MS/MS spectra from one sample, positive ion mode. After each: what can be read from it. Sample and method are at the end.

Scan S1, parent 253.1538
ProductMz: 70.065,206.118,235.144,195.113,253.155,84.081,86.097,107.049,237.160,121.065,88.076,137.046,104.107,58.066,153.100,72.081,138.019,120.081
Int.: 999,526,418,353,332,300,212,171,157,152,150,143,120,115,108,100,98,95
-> [M+H]+ of C13H20N2O3; a weak lead is NCCCCNC(Cc1ccc(O)cc1)C(=O)O or something close to it. Estimated probability 0.55. RT = 0.6 min.
Peak assignments: 58.066 = C3H8N+ loss of C10H13NO3 | 70.065 = C4H8N+ loss of C9H13NO3 | 72.081 = C4H10N+ loss of C9H11NO3 | 84.081 = C5H10N+ loss of C8H11NO3 | 86.097 = C5H12N+ loss of C8H9NO3 | 88.076 = C4H10NO+ loss of C9H11NO2 | 104.107 = C5H14NO+ loss of C8H7NO2 | 107.049 = C7H7O+ loss of C6H14N2O2 | 120.081 = C8H10N+ loss of C5H11NO3 | 121.065 = C8H9O+ loss of C5H12N2O2 | 138.019 = C6H4NO3+ loss of C7H17N | 195.113 = C10H15N2O2+ loss of C3H6O | 206.118 = C12H16NO2+ loss of CH5NO | 235.144 = C13H19N2O2+ loss of H2O | 253.155 = C13H21N2O3+ (precursor)
Chance of each structure for C13H20N2O3 [M+H]+: NCCCCNC(Cc1ccc(O)cc1)C(=O)O, p=0.45 | something else, p=0.55

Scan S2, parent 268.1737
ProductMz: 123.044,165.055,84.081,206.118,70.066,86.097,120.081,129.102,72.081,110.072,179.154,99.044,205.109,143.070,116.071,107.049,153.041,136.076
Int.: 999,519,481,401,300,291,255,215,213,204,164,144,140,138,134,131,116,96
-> Ion formula probably C14H23N2O3+. What was isolated is the M+1 isotope of that ion. Estimated probability 0.53. RT = 0.6 min

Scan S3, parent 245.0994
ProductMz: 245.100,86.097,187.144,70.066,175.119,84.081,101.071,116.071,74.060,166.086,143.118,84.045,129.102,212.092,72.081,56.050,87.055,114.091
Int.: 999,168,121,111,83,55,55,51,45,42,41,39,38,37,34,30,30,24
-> By mass alone: 116.071 C5H10NO2+, 101.071 C4H9N2O+, 87.055 C3H7N2O+, 86.097 C5H12N+, 84.081 C5H10N+, 84.045 C4H6NO+, 74.060 C3H8NO+, 72.081 C4H10N+, 70.066 C4H8N+. Commonly read as 86.097 (leucine or isoleucine immonium), 84.081 (lysine or pipecolate immonium), 84.045 (glutamate or glutamine fragment), though other structures fit. RT = 0.6 min

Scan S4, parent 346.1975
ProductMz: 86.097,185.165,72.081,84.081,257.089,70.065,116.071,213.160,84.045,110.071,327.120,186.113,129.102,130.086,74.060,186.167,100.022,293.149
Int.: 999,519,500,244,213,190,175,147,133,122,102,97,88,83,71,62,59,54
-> C15H28N3O6+; most likely C15H27N3O6 as [M+H]+. No structure assigned. This scan alone may not settle the call. Estimated probability 0.92. RT = 0.6 min.
Peak assignments: 70.065 = C4H8N+ | 72.081 = C4H10N+ | 74.060 = C3H8NO+ | 84.045 = C4H6NO+ | 84.081 = C5H10N+ | 86.097 = C5H12N+ | 110.071 = C5H8N3+ | 116.071 = C5H10NO2+ | 129.102 = C6H13N2O+ | 130.086 = C6H12NO2+ | 185.165 = C10H21N2O+ loss of C5H7NO5 | 186.113 = C9H16NO3+ loss of C6H12N2O3 | 213.160 = C11H21N2O2+ loss of C4H7NO4 | 257.089 = C11H15NO6+• | 293.149 = C15H21N2O4+ loss of 2 H2O + NH3
Chance of each structure for C15H27N3O6 [M+H]+: Val-Leu-Asp, CC(C)CC(NC(=O)C(N)C(C)C)C(=O)NC(CC(=O)O)C(=O)O, p=0.06 | Val-Ile-Asp, CCC(C)C(NC(=O)C(N)C(C)C)C(=O)NC(CC(=O)O)C(=O)O, p=0.04 | something else, p=0.90

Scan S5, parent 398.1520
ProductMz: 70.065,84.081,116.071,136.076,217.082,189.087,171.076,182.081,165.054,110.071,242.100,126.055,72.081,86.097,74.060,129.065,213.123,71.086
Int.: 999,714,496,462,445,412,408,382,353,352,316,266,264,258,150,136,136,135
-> By mass alone: 129.065 C5H9N2O2+, 116.071 C5H10NO2+, 86.097 C5H12N+, 84.081 C5H10N+, 74.060 C3H8NO+, 72.081 C4H10N+, 71.086 C5H11+, 70.065 C4H8N+. Commonly read as 86.097 (leucine or isoleucine immonium), 84.081 (lysine or pipecolate immonium), 70.065 (proline immonium), though other structures fit. RT = 0.6 min

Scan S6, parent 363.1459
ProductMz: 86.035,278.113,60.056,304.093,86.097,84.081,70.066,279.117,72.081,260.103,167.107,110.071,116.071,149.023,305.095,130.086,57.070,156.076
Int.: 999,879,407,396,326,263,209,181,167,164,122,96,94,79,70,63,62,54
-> By mass alone: 156.076 C6H10N3O2+, 116.071 C5H10NO2+, 86.097 C5H12N+, 84.081 C5H10N+, 72.081 C4H10N+, 70.066 C4H8N+, 57.070 C4H9+. Commonly read as 86.097 (leucine or isoleucine immonium), 84.081 (lysine or pipecolate immonium), 70.066 (proline immonium), though other structures fit. RT = 0.6 min

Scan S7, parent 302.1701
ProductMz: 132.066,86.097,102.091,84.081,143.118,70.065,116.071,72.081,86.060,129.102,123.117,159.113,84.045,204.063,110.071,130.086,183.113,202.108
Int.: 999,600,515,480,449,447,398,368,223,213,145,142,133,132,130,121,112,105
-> C13H24N3O5+; most likely C13H23N3O5 as [M+H]+. No structure assigned. This scan alone may not settle the call. Estimated probability 0.78. RT = 0.6 min.
Peak assignments: 70.065 = C4H8N+ | 72.081 = C4H10N+ | 84.045 = C4H6NO+ | 84.081 = C5H10N+ | 86.060 = C4H8NO+ | 86.097 = C5H12N+ | 102.091 = C5H12NO+ | 110.071 = C5H8N3+ loss of C8H16O5 | 116.071 = C5H10NO2+ loss of C8H14N2O3 | 123.117 = C9H15+ loss of C4H9N3O5 | 129.102 = C6H13N2O+ loss of C7H11NO4 | 130.086 = C6H12NO2+ loss of C7H12N2O3 | 132.066 = C5H10NO3+ loss of C8H14N2O2 | 143.118 = C7H15N2O+ loss of C6H9NO4 | 159.113 = C7H15N2O2+ loss of C6H9NO3 | 183.113 = C9H15N2O2+ loss of C4H9NO3 | 202.108 = C9H16NO4+ loss of C4H8N2O

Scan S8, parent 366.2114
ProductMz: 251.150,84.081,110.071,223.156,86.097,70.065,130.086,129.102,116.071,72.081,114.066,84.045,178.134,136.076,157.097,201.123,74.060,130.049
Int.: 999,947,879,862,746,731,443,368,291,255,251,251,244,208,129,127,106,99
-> [M+H]+ of C17H27N5O4; a weak lead is CC(C)CC(N)C(=O)NC(Cc1cnc[nH]1)C(=O)N1CCCC1C(=O)O or something close to it. This scan alone may not settle the call. Estimated probability 0.51. RT = 0.6 min.
Peak assignments: 70.065 = C4H8N+ | 72.081 = C4H10N+ | 74.060 = C3H8NO+ | 84.045 = C4H6NO+ | 84.081 = C5H10N+ | 86.097 = C5H12N+ | 110.071 = C5H8N3+ | 114.066 = C4H8N3O+ | 116.071 = C5H10NO2+ | 129.102 = C6H13N2O+ | 130.049 = C5H8NO3+ | 130.086 = C6H12NO2+ | 136.076 = C8H10NO+ | 157.097 = C7H13N2O2+ | 178.134 = C10H16N3+ loss of C7H12N2O4 | 201.123 = C9H17N2O3+ loss of C8H11N3O | 223.156 = C11H19N4O+ loss of C6H9NO3 | 251.150 = C12H19N4O2+ loss of C5H9NO2
Chance of each structure for C17H27N5O4 [M+H]+: CC(C)CC(N)C(=O)NC(Cc1cnc[nH]1)C(=O)N1CCCC1C(=O)O, p=0.04 | CC(C)CC(NC(=O)C(N)Cc1cnc[nH]1)C(=O)N1CCCC1C(=O)O, p=0.03 | CCC(C)C(NC(=O)C(N)Cc1cnc[nH]1)C(=O)N1CCCC1C(=O)O, p=0.03 | something else, p=0.90

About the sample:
Sample origin: Mus musculus
Mass spectrometer: Q Exactive
Preparation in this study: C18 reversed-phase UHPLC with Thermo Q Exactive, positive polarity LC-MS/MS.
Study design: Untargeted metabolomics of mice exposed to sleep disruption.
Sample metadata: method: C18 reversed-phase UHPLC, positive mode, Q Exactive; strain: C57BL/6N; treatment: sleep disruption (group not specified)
Project: ONR MouseStudy
Keywords: Sleep disruption
